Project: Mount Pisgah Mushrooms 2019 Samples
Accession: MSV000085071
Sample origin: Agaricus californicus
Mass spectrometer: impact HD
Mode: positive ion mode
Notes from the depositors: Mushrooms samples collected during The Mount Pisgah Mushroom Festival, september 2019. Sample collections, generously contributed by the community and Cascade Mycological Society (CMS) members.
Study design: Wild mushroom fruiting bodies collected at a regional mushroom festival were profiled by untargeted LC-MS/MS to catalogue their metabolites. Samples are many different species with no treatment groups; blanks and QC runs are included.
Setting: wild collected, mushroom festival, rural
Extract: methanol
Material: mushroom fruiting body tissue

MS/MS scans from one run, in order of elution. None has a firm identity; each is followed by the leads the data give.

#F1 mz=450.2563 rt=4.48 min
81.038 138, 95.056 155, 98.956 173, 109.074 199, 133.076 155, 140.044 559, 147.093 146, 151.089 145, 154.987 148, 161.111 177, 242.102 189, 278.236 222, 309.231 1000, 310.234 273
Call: Low-mass fragments fit 133.076 C8H9N2+.

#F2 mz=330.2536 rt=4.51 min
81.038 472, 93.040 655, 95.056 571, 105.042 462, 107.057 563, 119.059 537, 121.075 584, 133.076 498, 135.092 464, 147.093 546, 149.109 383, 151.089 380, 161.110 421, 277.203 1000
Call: Low-mass fragments fit 135.092 C8H11N2+, 133.076 C8H9N2+.

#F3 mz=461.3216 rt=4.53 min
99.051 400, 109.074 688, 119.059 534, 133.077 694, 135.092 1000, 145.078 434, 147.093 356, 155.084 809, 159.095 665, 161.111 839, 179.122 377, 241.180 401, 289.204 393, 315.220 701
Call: Low-mass fragments fit 135.092 C8H11N2+.

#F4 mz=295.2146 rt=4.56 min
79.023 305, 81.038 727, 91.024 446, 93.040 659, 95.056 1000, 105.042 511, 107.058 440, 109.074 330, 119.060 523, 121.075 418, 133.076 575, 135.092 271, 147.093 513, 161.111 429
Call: Low-mass fragments fit 135.092 C8H11N2+, 133.076 C8H9N2+, 119.060 C7H7N2+.

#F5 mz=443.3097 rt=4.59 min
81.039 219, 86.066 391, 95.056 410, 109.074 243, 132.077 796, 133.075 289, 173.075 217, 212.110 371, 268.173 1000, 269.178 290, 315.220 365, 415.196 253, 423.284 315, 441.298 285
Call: Low-mass fragments fit 133.075 C8H9N2+.

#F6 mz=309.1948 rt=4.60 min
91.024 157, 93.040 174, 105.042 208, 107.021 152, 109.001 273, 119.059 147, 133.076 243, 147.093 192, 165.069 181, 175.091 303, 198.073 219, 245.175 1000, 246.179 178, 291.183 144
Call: Mass differences fit H2O to 291.183. Low-mass fragments fit 133.076 C8H9N2+.

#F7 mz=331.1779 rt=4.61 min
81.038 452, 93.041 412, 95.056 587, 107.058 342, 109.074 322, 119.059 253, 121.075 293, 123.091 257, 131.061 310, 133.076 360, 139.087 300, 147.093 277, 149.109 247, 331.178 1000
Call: Low-mass fragments fit 139.087 C7H11N2O+, 133.076 C8H9N2+, 131.061 C8H7N2+.

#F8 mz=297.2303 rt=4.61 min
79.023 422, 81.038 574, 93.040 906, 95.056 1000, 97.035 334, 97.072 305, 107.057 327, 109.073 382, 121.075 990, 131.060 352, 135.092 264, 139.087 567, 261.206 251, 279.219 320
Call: Mass differences fit H2O to 279.219. Low-mass fragments fit 139.087 C7H11N2O+.

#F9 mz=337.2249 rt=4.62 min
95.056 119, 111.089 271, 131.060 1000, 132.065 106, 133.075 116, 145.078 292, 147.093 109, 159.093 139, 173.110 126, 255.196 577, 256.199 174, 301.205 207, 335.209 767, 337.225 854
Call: Low-mass fragments fit 133.075 C8H9N2+, 131.060 C8H7N2+.

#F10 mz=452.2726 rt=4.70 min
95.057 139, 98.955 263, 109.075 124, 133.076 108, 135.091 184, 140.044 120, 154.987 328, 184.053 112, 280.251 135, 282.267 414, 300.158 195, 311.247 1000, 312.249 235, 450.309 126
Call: Low-mass fragments fit 135.091 C8H11N2+, 133.076 C8H9N2+.

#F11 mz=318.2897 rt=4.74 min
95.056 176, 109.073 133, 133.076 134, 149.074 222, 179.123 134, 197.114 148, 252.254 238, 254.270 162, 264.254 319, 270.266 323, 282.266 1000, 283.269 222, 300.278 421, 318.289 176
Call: Mass differences fit H2O to 300.278. Low-mass fragments fit 133.076 C8H9N2+.

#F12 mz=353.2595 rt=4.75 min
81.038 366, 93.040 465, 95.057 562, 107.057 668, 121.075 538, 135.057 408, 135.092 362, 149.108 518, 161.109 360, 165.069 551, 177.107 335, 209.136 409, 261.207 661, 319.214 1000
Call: Unassigned.

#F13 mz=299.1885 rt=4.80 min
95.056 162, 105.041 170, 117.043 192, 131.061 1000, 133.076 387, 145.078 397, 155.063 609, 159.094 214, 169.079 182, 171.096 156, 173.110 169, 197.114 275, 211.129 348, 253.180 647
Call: Low-mass fragments fit 133.076 C8H9N2+, 131.061 C8H7N2+.

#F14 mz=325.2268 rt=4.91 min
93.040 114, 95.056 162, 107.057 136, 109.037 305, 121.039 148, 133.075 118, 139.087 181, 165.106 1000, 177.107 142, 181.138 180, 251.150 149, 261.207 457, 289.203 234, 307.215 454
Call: Mass differences fit H2O to 307.215. Low-mass fragments fit 139.087 C7H11N2O+, 133.075 C8H9N2+.

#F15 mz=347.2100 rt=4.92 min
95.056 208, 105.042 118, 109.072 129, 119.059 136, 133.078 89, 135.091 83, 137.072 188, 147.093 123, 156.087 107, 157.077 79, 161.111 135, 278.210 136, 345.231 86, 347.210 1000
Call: Low-mass fragments fit 135.091 C8H11N2+.

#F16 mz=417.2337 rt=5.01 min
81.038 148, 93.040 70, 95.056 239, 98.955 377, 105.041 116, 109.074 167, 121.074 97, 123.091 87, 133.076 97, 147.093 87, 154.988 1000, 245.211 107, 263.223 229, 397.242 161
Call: Low-mass fragments fit 133.076 C8H9N2+, 123.091 C7H11N2+.

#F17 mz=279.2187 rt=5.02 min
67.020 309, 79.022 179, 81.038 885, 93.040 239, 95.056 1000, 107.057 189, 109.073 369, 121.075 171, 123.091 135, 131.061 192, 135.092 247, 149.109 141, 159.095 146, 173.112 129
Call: Low-mass fragments fit 135.092 C8H11N2+, 123.091 C7H11N2+.

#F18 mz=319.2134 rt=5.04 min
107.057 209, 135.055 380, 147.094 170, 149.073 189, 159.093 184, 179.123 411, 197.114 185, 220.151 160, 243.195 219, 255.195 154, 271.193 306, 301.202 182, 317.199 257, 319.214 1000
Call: Mass differences fit H2O to 301.202.

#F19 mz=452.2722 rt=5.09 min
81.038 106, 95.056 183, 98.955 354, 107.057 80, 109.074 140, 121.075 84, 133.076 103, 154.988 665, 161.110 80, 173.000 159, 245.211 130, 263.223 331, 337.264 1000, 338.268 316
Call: Low-mass fragments fit 133.076 C8H9N2+.

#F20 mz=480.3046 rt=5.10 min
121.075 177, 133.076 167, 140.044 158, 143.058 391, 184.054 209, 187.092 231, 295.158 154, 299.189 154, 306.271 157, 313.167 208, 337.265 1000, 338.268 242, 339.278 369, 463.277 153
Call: Mass differences fit NH3 to 463.277. Low-mass fragments fit 133.076 C8H9N2+.

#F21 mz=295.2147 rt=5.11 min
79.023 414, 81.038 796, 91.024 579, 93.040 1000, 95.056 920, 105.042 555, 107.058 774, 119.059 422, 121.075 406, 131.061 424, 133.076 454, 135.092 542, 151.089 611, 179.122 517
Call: Low-mass fragments fit 135.092 C8H11N2+, 133.076 C8H9N2+, 131.061 C8H7N2+.

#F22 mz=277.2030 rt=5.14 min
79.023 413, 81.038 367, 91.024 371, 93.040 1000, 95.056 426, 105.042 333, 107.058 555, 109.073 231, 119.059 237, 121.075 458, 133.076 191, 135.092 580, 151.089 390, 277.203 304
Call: Low-mass fragments fit 135.092 C8H11N2+, 133.076 C8H9N2+, 121.075 C7H9N2+.

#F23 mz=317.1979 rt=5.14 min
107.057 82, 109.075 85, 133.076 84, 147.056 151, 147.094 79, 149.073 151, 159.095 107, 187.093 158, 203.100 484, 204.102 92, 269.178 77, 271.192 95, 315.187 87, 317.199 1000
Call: Mass differences fit CH2O2 to 271.192. Low-mass fragments fit 133.076 C8H9N2+, 109.075 C6H9N2+.

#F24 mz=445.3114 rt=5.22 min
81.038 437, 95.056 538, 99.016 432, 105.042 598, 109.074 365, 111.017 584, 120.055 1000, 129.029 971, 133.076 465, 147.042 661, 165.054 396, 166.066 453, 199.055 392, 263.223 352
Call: Low-mass fragments fit 133.076 C8H9N2+, 120.055 C6H6N3+.

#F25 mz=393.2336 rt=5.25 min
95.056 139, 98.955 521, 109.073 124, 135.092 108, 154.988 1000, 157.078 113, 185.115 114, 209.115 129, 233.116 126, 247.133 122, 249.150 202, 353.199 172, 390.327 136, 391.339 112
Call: Unknown.

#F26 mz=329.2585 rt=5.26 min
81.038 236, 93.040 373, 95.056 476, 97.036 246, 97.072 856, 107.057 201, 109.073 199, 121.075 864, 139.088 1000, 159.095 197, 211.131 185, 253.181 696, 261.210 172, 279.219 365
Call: Best ion formula, uncertain: C21H33N2O+. This scan alone may not settle the call. Some main peaks are unassigned, so the spectrum may be mixed.

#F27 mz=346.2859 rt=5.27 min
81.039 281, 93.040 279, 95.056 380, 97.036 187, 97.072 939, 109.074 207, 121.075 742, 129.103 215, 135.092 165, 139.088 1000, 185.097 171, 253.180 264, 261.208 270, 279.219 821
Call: Low-mass fragments fit 135.092 C8H11N2+, 129.103 C6H13N2O+.

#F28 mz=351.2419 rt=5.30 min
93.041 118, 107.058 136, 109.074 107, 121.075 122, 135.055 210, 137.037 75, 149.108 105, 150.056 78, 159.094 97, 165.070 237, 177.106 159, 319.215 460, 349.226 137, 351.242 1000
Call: Best ion formula, uncertain: C23H31N2O+. This scan alone may not settle the call.

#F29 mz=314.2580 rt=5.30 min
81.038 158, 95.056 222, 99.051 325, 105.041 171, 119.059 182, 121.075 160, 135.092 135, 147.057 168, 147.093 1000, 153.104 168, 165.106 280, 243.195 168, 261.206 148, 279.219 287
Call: Low-mass fragments fit 135.092 C8H11N2+, 121.075 C7H9N2+.
